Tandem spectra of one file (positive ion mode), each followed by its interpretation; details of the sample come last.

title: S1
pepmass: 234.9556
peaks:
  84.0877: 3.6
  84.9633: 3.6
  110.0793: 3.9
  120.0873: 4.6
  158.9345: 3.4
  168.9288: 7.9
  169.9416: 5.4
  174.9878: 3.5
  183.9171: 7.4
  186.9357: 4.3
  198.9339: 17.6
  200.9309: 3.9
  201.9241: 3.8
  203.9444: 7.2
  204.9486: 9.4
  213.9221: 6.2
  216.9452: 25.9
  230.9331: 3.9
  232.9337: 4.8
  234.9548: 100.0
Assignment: Reads as inorganic or metal-containing ion. RT 1.9 min.

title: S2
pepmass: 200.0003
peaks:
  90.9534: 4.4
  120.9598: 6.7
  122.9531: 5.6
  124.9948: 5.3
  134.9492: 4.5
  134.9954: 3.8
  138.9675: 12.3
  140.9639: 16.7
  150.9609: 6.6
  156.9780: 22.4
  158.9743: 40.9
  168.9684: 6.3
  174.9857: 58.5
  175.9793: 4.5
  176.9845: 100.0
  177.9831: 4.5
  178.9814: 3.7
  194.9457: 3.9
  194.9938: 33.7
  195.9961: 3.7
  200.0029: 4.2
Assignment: Reads as inorganic or metal-containing ion. RT 2.2 min.

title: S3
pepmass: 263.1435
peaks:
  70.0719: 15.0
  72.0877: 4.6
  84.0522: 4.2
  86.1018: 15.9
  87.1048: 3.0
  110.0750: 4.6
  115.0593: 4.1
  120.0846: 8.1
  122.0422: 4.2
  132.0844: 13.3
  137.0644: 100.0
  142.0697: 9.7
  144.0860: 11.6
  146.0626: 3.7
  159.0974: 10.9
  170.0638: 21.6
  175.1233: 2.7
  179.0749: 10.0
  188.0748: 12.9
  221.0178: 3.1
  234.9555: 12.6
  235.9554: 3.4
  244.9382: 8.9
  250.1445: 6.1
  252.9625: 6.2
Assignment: Tentative formulas, best first: C11H23N2O3S+, score 0.44. RT 2.4 min.

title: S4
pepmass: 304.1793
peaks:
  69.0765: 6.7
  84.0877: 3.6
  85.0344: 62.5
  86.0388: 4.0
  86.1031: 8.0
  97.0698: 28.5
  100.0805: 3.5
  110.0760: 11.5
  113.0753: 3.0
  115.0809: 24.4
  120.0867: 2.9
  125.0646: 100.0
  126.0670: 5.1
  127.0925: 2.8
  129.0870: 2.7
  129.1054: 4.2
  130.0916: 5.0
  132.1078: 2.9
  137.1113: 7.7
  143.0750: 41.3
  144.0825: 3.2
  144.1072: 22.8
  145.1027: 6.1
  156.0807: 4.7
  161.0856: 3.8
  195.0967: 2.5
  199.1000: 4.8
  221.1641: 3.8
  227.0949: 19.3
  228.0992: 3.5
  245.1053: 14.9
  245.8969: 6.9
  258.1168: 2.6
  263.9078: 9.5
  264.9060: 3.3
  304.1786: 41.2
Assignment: Ion formula C14H26NO6+; adduct and structure open. Much of the strong signal is not assigned to this ion. RT 2.4 min.

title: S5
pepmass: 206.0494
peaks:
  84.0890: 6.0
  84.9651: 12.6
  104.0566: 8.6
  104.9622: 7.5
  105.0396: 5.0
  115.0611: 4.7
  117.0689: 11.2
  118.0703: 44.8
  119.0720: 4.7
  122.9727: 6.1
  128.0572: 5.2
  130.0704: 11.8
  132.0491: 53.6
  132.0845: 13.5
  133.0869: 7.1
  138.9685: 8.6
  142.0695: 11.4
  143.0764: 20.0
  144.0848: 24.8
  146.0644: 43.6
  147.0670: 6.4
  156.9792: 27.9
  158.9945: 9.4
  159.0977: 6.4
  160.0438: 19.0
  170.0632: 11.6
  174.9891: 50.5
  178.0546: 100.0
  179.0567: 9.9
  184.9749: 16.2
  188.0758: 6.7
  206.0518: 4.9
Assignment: Neutral losses: CO to 178.0546, CH2O2 to 160.0438, C2H2O3 to 132.0491. RT 2.4 min.

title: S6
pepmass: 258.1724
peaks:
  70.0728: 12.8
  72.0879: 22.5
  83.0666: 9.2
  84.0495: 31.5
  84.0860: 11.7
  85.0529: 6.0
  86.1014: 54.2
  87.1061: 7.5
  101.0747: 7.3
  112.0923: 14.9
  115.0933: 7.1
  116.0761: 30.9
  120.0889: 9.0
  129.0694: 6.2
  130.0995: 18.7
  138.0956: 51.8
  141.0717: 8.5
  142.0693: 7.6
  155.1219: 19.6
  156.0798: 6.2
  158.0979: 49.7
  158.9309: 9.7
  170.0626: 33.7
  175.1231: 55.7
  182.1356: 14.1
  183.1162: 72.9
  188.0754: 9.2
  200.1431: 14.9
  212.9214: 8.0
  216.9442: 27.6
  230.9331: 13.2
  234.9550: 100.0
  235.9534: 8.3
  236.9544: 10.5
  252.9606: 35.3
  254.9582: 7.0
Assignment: Not annotated. RT 2.4 min.

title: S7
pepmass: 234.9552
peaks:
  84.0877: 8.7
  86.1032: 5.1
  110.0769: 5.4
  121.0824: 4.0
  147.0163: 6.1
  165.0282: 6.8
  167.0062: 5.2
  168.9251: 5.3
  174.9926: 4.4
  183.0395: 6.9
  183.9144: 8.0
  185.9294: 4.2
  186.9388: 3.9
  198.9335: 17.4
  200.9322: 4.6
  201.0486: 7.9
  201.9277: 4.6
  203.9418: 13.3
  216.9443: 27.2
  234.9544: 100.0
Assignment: Reads as inorganic or metal-containing ion. This scan alone may not settle the call. RT 2.5 min.

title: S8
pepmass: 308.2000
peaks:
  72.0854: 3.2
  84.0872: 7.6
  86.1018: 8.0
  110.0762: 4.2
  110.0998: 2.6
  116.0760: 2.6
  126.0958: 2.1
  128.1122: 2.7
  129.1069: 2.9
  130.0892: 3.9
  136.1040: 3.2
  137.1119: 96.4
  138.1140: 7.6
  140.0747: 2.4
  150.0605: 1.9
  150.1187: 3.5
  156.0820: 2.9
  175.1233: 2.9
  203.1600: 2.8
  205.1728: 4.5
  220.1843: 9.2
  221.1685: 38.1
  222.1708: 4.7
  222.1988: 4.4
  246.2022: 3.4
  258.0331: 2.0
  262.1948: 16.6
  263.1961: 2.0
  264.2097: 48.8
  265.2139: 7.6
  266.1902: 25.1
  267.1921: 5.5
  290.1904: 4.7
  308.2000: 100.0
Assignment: Ion formula probably C16H26N3O3+. This scan alone may not settle the call. RT 2.5 min.

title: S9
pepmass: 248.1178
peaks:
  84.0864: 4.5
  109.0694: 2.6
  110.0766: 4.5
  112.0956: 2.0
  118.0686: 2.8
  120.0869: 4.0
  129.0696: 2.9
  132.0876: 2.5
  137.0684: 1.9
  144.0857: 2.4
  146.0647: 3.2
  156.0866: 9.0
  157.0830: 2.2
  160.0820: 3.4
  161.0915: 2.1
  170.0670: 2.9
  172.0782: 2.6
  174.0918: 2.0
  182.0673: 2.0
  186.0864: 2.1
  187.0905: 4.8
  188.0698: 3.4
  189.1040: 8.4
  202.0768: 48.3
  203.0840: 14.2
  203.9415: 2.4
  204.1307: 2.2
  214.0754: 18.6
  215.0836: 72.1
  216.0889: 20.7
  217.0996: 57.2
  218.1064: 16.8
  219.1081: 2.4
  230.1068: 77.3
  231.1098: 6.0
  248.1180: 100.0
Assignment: Neutral losses: H2O to 230.1068, CH2O to 218.1064, C2H6O to 202.0768. RT 2.5 min.

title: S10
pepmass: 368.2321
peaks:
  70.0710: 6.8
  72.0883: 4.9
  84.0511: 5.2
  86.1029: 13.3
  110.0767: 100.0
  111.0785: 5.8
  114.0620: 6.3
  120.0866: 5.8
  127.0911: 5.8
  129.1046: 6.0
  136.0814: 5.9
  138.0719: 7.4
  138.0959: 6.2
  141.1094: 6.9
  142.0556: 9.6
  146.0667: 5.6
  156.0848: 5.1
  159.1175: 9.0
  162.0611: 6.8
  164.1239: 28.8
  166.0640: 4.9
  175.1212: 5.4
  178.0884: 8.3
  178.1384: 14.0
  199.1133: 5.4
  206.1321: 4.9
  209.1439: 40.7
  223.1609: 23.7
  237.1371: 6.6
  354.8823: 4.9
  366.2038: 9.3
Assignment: Ion formula C17H30N5O4+; adduct and structure open. Much of the strong signal is not assigned to this ion. RT 2.5 min.

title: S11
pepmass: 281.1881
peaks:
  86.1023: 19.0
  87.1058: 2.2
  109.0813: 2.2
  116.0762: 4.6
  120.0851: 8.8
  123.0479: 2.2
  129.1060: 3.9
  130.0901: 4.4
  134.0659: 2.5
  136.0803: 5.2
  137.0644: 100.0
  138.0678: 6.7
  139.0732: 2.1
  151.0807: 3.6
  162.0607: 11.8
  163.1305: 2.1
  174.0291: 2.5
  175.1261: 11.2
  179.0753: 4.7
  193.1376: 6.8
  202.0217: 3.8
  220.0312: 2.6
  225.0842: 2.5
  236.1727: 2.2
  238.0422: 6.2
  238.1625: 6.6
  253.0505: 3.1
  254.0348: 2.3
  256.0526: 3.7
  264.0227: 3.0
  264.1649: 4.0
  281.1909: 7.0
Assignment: Tentative formulas, best first: C12H29N2O3S+, score 0.16. RT 2.6 min.

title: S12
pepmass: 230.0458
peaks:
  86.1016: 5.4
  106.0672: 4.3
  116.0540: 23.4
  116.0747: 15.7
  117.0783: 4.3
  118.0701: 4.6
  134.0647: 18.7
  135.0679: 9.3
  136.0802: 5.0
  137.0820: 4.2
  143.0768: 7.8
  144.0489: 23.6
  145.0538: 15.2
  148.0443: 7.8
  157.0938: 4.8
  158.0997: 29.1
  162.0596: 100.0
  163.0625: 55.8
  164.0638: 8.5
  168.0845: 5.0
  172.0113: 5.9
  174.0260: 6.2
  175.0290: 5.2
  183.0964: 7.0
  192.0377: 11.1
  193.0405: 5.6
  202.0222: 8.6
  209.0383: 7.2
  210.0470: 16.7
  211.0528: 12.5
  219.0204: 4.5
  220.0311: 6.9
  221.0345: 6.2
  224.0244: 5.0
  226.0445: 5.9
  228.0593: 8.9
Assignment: Ion C7H13NNaO4S+, likely [M+Na]+ of C7H13NO4S; structure open. Class: Carboxylic acids and derivatives. Another ion of the same compound would help confirm this. RT 2.7 min.
Assigned peaks: 162.0596 = C6H12NO2S+ loss of CHNaO2; 148.0443 = C5H10NO2S+ loss of C2H3NaO2; 144.0489 = C6H10NOS+ loss of CH3NaO3; 137.0820 = C5H13O4+ loss of C2NNaS; 134.0647 = C5H12NOS+ loss of C2HNaO3; 118.0701 = C5H12NS+; 116.0540 = C5H10NS+; 106.0672 = C7H8N+

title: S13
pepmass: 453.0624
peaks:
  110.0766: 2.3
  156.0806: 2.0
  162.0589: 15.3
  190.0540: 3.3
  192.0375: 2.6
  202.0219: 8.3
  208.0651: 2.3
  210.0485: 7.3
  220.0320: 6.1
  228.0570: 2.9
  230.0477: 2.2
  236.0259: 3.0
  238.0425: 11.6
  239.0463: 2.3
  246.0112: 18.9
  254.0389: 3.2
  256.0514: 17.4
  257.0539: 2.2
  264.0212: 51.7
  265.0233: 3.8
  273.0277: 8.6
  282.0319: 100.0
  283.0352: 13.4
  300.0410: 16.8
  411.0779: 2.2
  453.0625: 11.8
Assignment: Tentative formulas, best first: C18H17N2O10S+, score 0.22. RT 2.7 min.

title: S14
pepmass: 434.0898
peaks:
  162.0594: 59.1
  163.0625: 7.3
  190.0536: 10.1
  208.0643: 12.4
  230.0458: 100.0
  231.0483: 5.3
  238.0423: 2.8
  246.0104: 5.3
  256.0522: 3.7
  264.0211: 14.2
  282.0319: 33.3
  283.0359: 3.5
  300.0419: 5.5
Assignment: Tentative formulas, best first: C15H20N3O10S+, score 0.20. RT 2.7 min.

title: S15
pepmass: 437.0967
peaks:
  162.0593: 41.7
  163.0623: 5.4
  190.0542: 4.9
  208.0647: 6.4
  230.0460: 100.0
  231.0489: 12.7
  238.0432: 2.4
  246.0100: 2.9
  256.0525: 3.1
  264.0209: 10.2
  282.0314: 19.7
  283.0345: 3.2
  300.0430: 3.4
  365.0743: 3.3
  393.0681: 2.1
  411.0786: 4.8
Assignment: Ion formula probably C20H18N2NaO8+. RT 2.7 min.
Assigned peaks: 411.0786 = C18H16N2NaO8+ loss of C2H2

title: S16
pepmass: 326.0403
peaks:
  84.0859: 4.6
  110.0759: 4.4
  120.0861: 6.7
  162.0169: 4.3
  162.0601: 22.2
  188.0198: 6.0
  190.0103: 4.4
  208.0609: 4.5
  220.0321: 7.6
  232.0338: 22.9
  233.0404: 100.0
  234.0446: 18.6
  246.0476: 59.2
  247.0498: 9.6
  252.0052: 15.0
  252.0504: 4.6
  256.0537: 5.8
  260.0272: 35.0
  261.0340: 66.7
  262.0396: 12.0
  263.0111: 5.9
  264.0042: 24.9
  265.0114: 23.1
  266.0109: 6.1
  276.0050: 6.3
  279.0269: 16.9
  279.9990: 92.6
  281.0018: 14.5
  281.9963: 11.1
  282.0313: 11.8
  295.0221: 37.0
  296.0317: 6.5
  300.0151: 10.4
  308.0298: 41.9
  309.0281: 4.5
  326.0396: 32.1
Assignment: Likely Urothion, CSc1c(C(O)CO)sc2nc3nc(N)[nH]c(=O)c3nc12 (C11H11N5O3S2, [M+H]+). RT 2.7 min.
Assigned peaks: 326.0396 = C11H12N5O3S2+ precursor; 308.0298 = C11H10N5O2S2+ loss of H2O; 276.0050 = C10H6N5OS2+ loss of CH6O2; 256.0537 = C8H10N5O3S+ loss of C3H2S; 190.0103 = C5H8N3OS2+; 162.0169 = C4H8N3S2+
Possible structures for C11H11N5O3S2 [M+H]+ (probability): 0.80 Urothion, CSc1c(C(O)CO)sc2nc3nc(N)[nH]c(=O)c3nc12; 0.20 none of these

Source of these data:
Organism: Mus musculus
Acquired on: impact
Extract: 50% methanol
Infection phase: post
Health: healthy
Material: feces
Method: LC-MS C18 positive ESI, maXis Impact
Latitude and longitude as deposited: 32.84 N, 117.26 W
Treatment: uninfected control
Time: day 3 post-infection
Tags: Chagas, fecal, Trypanosoma cruzi
